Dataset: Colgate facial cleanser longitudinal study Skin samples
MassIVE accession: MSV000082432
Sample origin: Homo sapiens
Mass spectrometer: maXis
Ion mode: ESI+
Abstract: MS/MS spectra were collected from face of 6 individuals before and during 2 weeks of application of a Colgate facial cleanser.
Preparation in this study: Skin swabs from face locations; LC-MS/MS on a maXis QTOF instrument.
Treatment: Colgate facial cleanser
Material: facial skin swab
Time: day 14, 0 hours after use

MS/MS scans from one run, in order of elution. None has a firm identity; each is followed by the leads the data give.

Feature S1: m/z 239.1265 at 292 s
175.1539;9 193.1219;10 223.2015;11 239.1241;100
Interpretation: Best ion formula, uncertain: C11H20NaO4+. This scan alone may not settle the call.

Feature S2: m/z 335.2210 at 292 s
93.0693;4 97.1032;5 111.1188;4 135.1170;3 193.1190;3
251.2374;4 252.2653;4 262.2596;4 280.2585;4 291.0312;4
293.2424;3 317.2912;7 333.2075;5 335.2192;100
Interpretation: Best ion formula, uncertain: C18H32NaO4+. This scan alone may not settle the call.

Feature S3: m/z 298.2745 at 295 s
121.1016;6[C9H13+] 197.1842;5 198.1882;5 239.2379;6[C16H31O+] 240.2331;7[C15H30NO+]
247.2426;5 250.2554;13 257.2428;15 262.2511;6[C18H32N+] 263.2322;6
278.2542;7 280.2620;100[C18H34NO+] 281.2662;18 298.2745;76[C18H36NO2+ (precursor)]
Interpretation: C18H36NO2+; most likely C18H35NO2 as [M+H]+. No structure assigned. (p = 0.80)

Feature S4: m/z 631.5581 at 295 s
95.0887;3 180.0119;3 248.2418;4 251.2525;4 280.2648;31[C18H34NO+]
281.2668;14 282.2730;4 298.2674;4 316.2832;100[C18H38NO3+] 317.2860;14
329.1555;2 401.2280;3 417.2194;2 521.3604;3
Interpretation: Best ion formula, uncertain: C36H75N2O6+. (p = 0.61)

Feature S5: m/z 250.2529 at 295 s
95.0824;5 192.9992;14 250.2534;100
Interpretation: Ion formula C17H32N+; adduct and structure open. This scan alone may not settle the call.

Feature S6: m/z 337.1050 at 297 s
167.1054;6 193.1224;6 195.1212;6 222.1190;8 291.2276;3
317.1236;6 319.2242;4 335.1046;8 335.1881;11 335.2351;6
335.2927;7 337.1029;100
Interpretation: Best ion formula, uncertain: C18H18NaO5+. This ion alone may not settle the call.

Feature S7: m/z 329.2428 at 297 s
84.0490;8 101.0701;13[C4H9N2O+] 102.0595;12 129.0670;49[C5H9N2O2+] 130.0495;100[C5H8NO3+]
147.0756;30[C5H11N2O3+] 183.1755;8[C12H23O+] 200.2008;8[C12H26NO+] 249.1096;9 252.9904;11
311.2337;17[C17H31N2O3+] 312.2158;42[C17H30NO4+] 327.2589;10 329.2443;96[C17H33N2O4+ (precursor)]
Interpretation: [M+H]+ of C17H32N2O4; a weak lead is 5-amino-2-(dodecanoylamino)-5-oxopentanoic acid, CCCCCCCCCCCC(=O)NC(CCC(N)=O)C(=O)O or something close to it. Class: Carboxylic acids and derivatives. (p = 0.59).
Structure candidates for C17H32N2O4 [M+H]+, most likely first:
  5-amino-2-(dodecanoylamino)-5-oxopentanoic acid, CCCCCCCCCCCC(=O)NC(CCC(N)=O)C(=O)O 0.59
  other 0.41

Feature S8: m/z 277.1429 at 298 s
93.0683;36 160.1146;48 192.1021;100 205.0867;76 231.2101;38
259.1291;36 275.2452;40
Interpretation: Best ion formula, uncertain: C14H22NaO4+. This scan alone may not settle the call.

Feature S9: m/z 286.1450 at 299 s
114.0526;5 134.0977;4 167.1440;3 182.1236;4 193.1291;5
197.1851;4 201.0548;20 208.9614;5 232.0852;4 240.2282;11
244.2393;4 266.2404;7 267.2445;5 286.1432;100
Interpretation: Ion formula C17H20NO3+; adduct and structure open. This scan alone may not settle the call.

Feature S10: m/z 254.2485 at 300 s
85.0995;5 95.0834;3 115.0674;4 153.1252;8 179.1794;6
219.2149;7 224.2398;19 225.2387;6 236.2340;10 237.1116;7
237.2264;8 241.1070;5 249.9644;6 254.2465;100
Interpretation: Ion formula C16H32NO+; adduct and structure open. This scan alone may not settle the call.

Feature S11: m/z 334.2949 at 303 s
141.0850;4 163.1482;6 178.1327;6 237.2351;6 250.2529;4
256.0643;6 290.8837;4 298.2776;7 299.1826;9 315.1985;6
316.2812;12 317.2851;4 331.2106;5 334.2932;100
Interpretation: Best ion formula, uncertain: C18H40NO4+.

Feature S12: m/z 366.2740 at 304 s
83.0632;3 106.0518;2 110.0721;10[C5H8N3+] 111.0550;3[C5H7N2O+] 156.0771;17[C6H10N3O2+]
163.0722;3 186.1164;2 192.1802;2 277.1402;2 299.1901;2
307.2201;2 315.2622;2 320.2758;3 366.2777;100[C20H36N3O3+ (precursor)]
Interpretation: Likely C14:0 N-Acyl Histidine, CCCCCCCCCCCCCC(=O)NC(Cc1cnc[nH]1)C(=O)O or a close isomer (C20H35N3O3, [M+H]+). (p = 0.75).
Structure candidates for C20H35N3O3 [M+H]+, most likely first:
  C14:0 N-Acyl Histidine, CCCCCCCCCCCCCC(=O)NC(Cc1cnc[nH]1)C(=O)O 0.30
  other 0.70

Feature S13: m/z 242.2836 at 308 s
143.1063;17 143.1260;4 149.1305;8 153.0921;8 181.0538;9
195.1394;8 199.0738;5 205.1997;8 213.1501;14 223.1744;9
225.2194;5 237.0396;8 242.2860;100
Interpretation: Best ion formula, uncertain: C16H36N+.

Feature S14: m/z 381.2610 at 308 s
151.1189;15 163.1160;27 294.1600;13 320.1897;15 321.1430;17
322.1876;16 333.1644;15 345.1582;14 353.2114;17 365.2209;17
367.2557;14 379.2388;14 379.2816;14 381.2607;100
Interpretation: Best ion formula, uncertain: C22H37O5+. This scan alone may not settle the call. Much of the strong signal is not assigned to this ion.

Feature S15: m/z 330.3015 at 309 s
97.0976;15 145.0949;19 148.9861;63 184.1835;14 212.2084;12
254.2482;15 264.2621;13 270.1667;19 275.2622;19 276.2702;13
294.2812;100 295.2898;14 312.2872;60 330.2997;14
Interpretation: Best ion formula, uncertain: C19H40NO3+.

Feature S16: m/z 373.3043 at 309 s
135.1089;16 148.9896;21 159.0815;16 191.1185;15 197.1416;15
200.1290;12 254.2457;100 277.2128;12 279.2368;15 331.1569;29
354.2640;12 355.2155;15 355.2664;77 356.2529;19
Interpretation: C20H41N2O4+; most likely C20H40N2O4 as [M+H]+. No structure assigned.

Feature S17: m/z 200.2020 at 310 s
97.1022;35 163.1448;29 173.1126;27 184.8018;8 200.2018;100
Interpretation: Best ion formula, uncertain: C12H26NO+.

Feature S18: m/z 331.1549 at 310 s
148.9872;100[C2H6NaO4S+] 151.1172;16 151.8419;5 159.1205;17[C9H19S+] 163.1444;16
219.2120;13 264.2677;38 271.2482;4 277.2494;13 294.2823;9
295.2928;10 312.3053;16 331.1575;78[C14H28NaO5S+ (precursor)]
Interpretation: Best ion formula, uncertain: C14H28NaO5S+. (p = 0.52).
Structure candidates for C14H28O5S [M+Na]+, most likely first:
  2-dodecanoyloxyethanesulfonic acid, CCCCCCCCCCCC(=O)OCCS(=O)(=O)O 0.46
  other 0.54

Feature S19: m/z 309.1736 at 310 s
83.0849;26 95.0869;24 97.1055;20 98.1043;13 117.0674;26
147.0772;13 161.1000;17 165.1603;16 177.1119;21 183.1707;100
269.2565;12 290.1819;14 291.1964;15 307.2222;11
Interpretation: Best ion formula, uncertain: C14H29O5S+. Much of the strong signal is not assigned to this ion.

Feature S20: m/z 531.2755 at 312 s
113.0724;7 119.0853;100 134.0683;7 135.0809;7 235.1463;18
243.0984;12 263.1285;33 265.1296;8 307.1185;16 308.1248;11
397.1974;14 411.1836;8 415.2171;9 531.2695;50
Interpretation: Low-mass fragments fit 135.0809 C9H11O+, 119.0853 C9H11+. No confident formula. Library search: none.

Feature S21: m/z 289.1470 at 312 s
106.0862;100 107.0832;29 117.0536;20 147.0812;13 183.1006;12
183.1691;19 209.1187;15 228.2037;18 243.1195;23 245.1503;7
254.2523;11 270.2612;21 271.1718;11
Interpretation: Low-mass fragments fit 117.0536 C5H9O3+, 106.0862 C4H12NO2+. No confident formula. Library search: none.

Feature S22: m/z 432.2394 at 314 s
119.0845;100[C9H11+] 120.0927;12 123.0685;9 129.0484;12 135.0787;17
147.0659;9[C6H11O4+] 153.1001;10 172.9406;11 281.1382;27[C15H21O5+] 343.1388;9
344.1657;13[C23H22NO2+] 371.2137;11 415.2202;54 416.2227;34
Interpretation: [M+NH4]+ of C24H30O6; a weak lead is Cc1ccc(C2OCC(C3OC(c4ccc(C)c(C)c4)OC3C(O)CO)O2)cc1C or something close to it. This scan alone may not settle the call. (p = 0.50).
Structure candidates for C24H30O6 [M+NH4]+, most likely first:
  CCc1ccc(C2OC3COC(c4ccc(CC)cc4)OC3C(C(O)CO)O2)cc1 0.06
  Dimethyldibenzylidene sorbitol, Cc1ccc(C2OC3COC(c4ccc(C)c(C)c4)OC3C(C(O)CO)O2)cc1C 0.05
  Cc1ccc(C2OCC(C3OC(c4ccc(C)c(C)c4)OC3C(O)CO)O2)cc1C 0.05
  Cc1ccc(C2OCC(C(O)C(O)C3COC(c4ccc(C)c(C)c4)O3)O2)cc1C 0.04
  Cc1cc(C)cc(C2OC3COC(c4cc(C)cc(C)c4)OC3C(C(O)CO)O2)c1 0.03
  other 0.77

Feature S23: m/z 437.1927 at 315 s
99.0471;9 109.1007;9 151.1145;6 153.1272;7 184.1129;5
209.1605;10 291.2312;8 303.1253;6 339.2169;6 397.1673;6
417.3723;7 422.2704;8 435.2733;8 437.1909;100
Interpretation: Best ion formula, uncertain: C24H30NaO6+. This scan alone may not settle the call.

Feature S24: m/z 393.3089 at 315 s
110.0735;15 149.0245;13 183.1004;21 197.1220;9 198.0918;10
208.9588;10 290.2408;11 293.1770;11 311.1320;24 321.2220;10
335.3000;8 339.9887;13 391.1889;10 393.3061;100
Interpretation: Best ion formula, uncertain: C21H42N2NaO3+. This scan alone may not settle the call.

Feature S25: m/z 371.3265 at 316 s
268.2636;100[C17H34NO+] 269.2674;17 270.2697;2 371.3272;29[C21H43N2O3+ (precursor)]
Interpretation: Best ion formula, uncertain: C21H43N2O3+. (p = 0.77)

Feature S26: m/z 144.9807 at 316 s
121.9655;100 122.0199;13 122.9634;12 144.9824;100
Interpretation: Best ion formula, uncertain: C2H7ClO3P+. Much of the strong signal is not assigned to this ion.

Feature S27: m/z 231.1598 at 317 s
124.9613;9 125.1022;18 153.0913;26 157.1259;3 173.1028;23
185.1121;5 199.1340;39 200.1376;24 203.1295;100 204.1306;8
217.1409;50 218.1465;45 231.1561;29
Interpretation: Best ion formula, uncertain: C12H23O4+. This scan alone may not settle the call.

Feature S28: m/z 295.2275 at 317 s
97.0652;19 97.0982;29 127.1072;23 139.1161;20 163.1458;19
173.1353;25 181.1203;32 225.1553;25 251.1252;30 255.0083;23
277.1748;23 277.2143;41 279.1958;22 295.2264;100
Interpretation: Ion formula C18H31O3+; adduct and structure open. Much of the strong signal is not assigned to this ion.

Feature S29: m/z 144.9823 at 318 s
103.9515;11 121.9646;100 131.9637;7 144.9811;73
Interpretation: Likely inorganic or metal-containing ion. (p = 0.80)
